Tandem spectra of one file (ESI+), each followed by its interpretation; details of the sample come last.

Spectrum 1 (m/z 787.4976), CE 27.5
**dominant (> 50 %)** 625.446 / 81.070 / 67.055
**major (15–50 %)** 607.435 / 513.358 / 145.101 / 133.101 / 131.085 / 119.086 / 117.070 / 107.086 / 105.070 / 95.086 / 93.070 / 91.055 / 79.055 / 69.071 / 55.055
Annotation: Precursor loses C6H10O5 to 625.446, C6H12O6 to 607.435. Fragments with one fitting formula: 145.101 C11H13+, 133.101 C10H13+, 131.085 C10H11+, 119.086 C9H11+, 117.070 C9H9+, 107.086 C8H11+, 105.070 C8H9+, 95.086 C7H11+, 93.070 C7H9+, 91.055 C7H7+. Possible markers: 91.055 (benzyl or tropylium). Formula: undetermined. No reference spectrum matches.

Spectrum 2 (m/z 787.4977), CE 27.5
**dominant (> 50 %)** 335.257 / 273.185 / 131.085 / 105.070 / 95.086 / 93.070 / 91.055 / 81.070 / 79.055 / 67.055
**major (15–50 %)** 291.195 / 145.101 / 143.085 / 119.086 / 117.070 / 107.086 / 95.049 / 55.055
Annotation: Fragments with one fitting formula: 145.101 C11H13+, 143.085 C11H11+, 131.085 C10H11+, 119.086 C9H11+, 117.070 C9H9+, 107.086 C8H11+, 105.070 C8H9+, 95.086 C7H11+, 95.049 C6H7O+, 93.070 C7H9+, 91.055 C7H7+, 81.070 C6H9+. Possible markers: 91.055 (benzyl or tropylium). Formula: undetermined. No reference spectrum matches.

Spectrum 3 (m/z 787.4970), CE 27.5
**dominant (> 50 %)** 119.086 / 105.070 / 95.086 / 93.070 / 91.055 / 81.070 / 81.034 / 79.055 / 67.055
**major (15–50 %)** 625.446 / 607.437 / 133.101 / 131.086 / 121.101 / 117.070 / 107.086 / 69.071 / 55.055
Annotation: Precursor loses C6H10O5 to 625.446. Fragments with one fitting formula: 133.101 C10H13+, 131.086 C10H11+, 121.101 C9H13+, 119.086 C9H11+, 117.070 C9H9+, 107.086 C8H11+, 105.070 C8H9+, 95.086 C7H11+, 93.070 C7H9+, 91.055 C7H7+, 81.070 C6H9+, 81.034 C5H5O+, 79.055 C6H7+. Possible markers: 91.055 (benzyl or tropylium). Formula: undetermined. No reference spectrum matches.

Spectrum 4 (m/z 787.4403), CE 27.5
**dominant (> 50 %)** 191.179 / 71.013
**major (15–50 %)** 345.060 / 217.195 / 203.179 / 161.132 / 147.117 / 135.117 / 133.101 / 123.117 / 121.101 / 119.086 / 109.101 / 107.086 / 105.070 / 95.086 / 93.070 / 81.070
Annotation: Fragments with one fitting formula: 161.132 C12H17+, 147.117 C11H15+, 135.117 C10H15+, 133.101 C10H13+, 123.117 C9H15+, 121.101 C9H13+, 119.086 C9H11+, 109.101 C8H13+, 107.086 C8H11+, 105.070 C8H9+, 95.086 C7H11+, 93.070 C7H9+. Formula: undetermined. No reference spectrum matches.

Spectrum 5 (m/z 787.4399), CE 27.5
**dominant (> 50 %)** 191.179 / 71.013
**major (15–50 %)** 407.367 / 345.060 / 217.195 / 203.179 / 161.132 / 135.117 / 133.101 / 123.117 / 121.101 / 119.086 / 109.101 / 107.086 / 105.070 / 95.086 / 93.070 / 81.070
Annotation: Fragments with one fitting formula: 161.132 C12H17+, 135.117 C10H15+, 133.101 C10H13+, 123.117 C9H15+, 121.101 C9H13+, 119.086 C9H11+, 109.101 C8H13+, 107.086 C8H11+, 105.070 C8H9+, 95.086 C7H11+, 93.070 C7H9+. Formula: undetermined. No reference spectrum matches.

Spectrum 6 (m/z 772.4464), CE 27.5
**dominant (> 50 %)** 477.285 [C27H41O7+] / 283.154 [C15H23O5+] / 93.070 [C7H9+] / 91.055 [C7H7+] / 81.070 [C6H9+] / 79.055 [C6H7+] / 67.055 [C5H7+]
**major (15–50 %)** 575.357 [C33H51O8+ (C6H15NO6 lost)] / 557.346 / 291.195 [C18H27O3+] / 133.101 [C10H13+] / 119.086 [C9H11+] / 107.086 [C8H11+] / 105.070 [C8H9+] / 95.086 [C7H11+] / 83.050 [C5H7O+] / 81.034 [C5H5O+] / 55.055 [C4H7+]
Annotation: Ion C39H66NO14+, likely [M+NH4]+ of C39H62O14; structure open.

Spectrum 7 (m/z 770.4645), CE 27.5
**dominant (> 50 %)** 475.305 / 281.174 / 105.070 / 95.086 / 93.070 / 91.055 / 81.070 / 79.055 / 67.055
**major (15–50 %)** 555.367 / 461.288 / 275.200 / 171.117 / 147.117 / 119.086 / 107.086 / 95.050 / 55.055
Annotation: Fragments with one fitting formula: 171.117 C13H15+, 147.117 C11H15+, 119.086 C9H11+, 107.086 C8H11+, 105.070 C8H9+, 95.086 C7H11+, 95.050 C6H7O+, 93.070 C7H9+, 91.055 C7H7+, 81.070 C6H9+, 79.055 C6H7+. Possible markers: 91.055 (benzyl or tropylium). Formula: undetermined. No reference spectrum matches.

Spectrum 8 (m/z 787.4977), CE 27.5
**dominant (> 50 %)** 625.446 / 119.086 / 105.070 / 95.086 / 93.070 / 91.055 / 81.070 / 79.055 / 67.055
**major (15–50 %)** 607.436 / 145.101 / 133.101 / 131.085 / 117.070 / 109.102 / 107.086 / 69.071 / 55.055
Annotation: Precursor loses C6H10O5 to 625.446, C6H12O6 to 607.436. Fragments with one fitting formula: 145.101 C11H13+, 133.101 C10H13+, 131.085 C10H11+, 119.086 C9H11+, 117.070 C9H9+, 109.102 C8H13+, 107.086 C8H11+, 105.070 C8H9+, 95.086 C7H11+, 93.070 C7H9+, 91.055 C7H7+, 81.070 C6H9+, 79.055 C6H7+. Possible markers: 91.055 (benzyl or tropylium). Formula: undetermined. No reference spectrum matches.

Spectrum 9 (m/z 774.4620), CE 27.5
**dominant (> 50 %)** 559.362 / 479.300 [C27H43O7+] / 285.169 [C15H25O5+] / 211.133 [C12H19O3+] / 193.122 [C12H17O2+] / 119.086 [C9H11+] / 105.070 [C8H9+] / 95.050 [C6H7O+] / 93.070 [C7H9+] / 91.055 [C7H7+] / 81.070 [C6H9+] / 81.034 [C5H5O+] / 79.055 [C6H7+] / 67.055 [C5H7+]
**major (15–50 %)** 349.237 [C21H33O4+] / 95.086 [C7H11+] / 83.086 [C6H11+] / 69.071 [C5H9+]
Annotation: Ion C39H68NO14+, likely [M+NH4]+ of C39H64O14; structure open.

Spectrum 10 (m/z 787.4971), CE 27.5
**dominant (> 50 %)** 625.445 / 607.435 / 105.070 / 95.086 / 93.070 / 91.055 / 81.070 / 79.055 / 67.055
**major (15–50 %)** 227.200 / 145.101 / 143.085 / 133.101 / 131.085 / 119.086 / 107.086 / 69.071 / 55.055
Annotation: Precursor loses C6H10O5 to 625.445, C6H12O6 to 607.435. Fragments with one fitting formula: 145.101 C11H13+, 143.085 C11H11+, 133.101 C10H13+, 131.085 C10H11+, 119.086 C9H11+, 107.086 C8H11+, 105.070 C8H9+, 95.086 C7H11+, 93.070 C7H9+, 91.055 C7H7+, 81.070 C6H9+. Possible markers: 91.055 (benzyl or tropylium). Formula: undetermined. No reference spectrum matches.

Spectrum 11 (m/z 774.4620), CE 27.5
**dominant (> 50 %)** 285.169 [C15H25O5+] / 267.159 [C15H23O4+] / 147.117 [C11H15+] / 91.055 [C7H7+] / 81.070 [C6H9+] / 67.055 [C5H7+]
**major (15–50 %)** 559.363 / 479.299 [C27H43O7+] / 349.237 [C21H33O4+] / 275.200 [C18H27O2+] / 121.101 [C9H13+] / 119.086 [C9H11+] / 107.086 [C8H11+] / 105.070 [C8H9+] / 95.086 [C7H11+] / 93.070 [C7H9+] / 79.055 [C6H7+] / 69.071 [C5H9+]
Annotation: Ion C39H68NO14+, likely [M+NH4]+ of C39H64O14; structure open.

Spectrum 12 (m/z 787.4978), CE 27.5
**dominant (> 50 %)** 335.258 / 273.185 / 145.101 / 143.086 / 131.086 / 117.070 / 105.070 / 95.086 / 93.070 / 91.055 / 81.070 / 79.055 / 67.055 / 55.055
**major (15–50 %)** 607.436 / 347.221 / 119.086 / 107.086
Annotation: Precursor loses C6H12O6 to 607.436. Fragments with one fitting formula: 145.101 C11H13+, 143.086 C11H11+, 131.086 C10H11+, 119.086 C9H11+, 117.070 C9H9+, 107.086 C8H11+, 105.070 C8H9+, 95.086 C7H11+, 93.070 C7H9+, 91.055 C7H7+. Possible markers: 91.055 (benzyl or tropylium). Formula: undetermined. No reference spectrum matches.

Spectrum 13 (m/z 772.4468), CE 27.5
**dominant (> 50 %)** 477.284 [C27H41O7+] / 283.154 [C15H23O5+] / 227.127 [C12H19O4+] / 163.112 [C11H15O+] / 135.117 [C10H15+] / 107.086 [C8H11+] / 93.070 [C7H9+] / 81.070 [C6H9+]
**major (15–50 %)** 557.347 / 349.237 [C21H33O4+] / 275.200 [C18H27O2+] / 145.101 [C11H13+] / 119.086 [C9H11+] / 105.070 [C8H9+] / 95.086 [C7H11+] / 91.055 [C7H7+] / 79.055 [C6H7+] / 67.055 [C5H7+]
Annotation: Ion C39H66NO14+, likely [M+NH4]+ of C39H62O14; structure open.

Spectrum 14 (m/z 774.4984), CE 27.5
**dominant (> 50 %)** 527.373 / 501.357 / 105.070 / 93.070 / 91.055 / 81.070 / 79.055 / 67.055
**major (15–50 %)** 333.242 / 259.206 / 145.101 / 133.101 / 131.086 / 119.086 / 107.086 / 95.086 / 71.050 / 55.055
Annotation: Fragments with one fitting formula: 145.101 C11H13+, 133.101 C10H13+, 131.086 C10H11+, 119.086 C9H11+, 107.086 C8H11+, 105.070 C8H9+, 95.086 C7H11+, 93.070 C7H9+, 91.055 C7H7+, 79.055 C6H7+. Possible markers: 91.055 (benzyl or tropylium). Formula: undetermined. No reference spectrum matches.

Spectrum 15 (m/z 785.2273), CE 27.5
**dominant (> 50 %)** 147.044 [C9H7O2+]
**minor (4–15 %)** 345.096 [C18H17O7+] / 309.097 [C15H17O7+] / 291.086 [C15H15O6+] / 177.054 [C10H9O3+] / 165.055 [C9H9O3+] / 119.049 [C8H7O+] / 91.055 [C7H7+] / 69.034 [C4H5O+]
**trace (≤ 4 %)** 315.049 / 127.039 / 97.029 / 85.029
Annotation: Ion formula probably C38H41O18+.
